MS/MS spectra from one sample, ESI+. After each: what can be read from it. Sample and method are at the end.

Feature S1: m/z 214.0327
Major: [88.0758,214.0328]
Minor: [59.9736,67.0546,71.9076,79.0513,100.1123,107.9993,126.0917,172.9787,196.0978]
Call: Ion formula C6H9NNaO6+; adduct and structure open. This ion alone may not settle the call. tR 1.4 min.

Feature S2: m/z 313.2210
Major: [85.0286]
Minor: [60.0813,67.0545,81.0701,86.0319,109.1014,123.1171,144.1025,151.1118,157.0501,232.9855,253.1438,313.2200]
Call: Ion formula probably C17H30NO4+. What was isolated is the M+1 isotope of that ion. Confidence 0.76. tR 3.5 min.

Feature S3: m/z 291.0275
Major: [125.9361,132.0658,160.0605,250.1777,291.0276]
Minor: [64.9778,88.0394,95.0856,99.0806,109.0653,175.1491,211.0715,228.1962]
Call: Neutral losses: SO3 to 211.0715. Small ions: 160.0605 C6H10NO4+, 132.0658 C5H10NO3+, 109.0653 C7H9O+, 99.0806 C6H11O+, 95.0856 C7H11+, 88.0394 C3H6NO2+. Formula: undetermined. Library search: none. tR 4.2 min.

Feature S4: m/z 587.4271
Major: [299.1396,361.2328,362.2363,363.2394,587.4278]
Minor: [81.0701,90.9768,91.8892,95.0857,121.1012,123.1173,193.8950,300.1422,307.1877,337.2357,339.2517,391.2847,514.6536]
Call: Small ions: 123.1173 C9H15+, 121.1012 C9H13+, 95.0857 C7H11+, 81.0701 C6H9+. Formula: undetermined. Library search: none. tR 6.9 min.

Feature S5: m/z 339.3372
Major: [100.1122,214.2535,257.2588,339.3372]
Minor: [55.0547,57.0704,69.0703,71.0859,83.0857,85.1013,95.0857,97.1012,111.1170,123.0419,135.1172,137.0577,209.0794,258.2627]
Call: Likely 1-cyclohexyl-3-tetradecylurea, CCCCCCCCCCCCCCNC(=O)NC1CCCCC1 or a close isomer (C21H42N2O, [M+H]+). Class: Organic carbonic acids and derivatives. Confidence 0.74. tR 7.0 min.
Ranked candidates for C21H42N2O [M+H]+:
  1-cyclohexyl-3-tetradecylurea, CCCCCCCCCCCCCCNC(=O)NC1CCCCC1 74%
  other 26%
Fragment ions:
  55.0547 C4H7+
  57.0704 C4H9+
  69.0703 C5H9+
  71.0859 C5H11+
  83.0857 C6H11+
  85.1013 C6H13+
  95.0857 C7H11+
  97.1012 C7H13+
  100.1122 C6H14N+
  111.1170 C8H15+
  135.1172 C10H15+
  214.2535 C14H32N+
  257.2588 C15H33N2O+
  339.3372 C21H43N2O+ (precursor)

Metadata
Organism: Homo sapiens
Acquired on: Q Exactive
Study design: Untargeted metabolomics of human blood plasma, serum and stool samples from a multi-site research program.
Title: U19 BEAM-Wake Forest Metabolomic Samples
Tags: Serum, Plasma, Fecal
Repository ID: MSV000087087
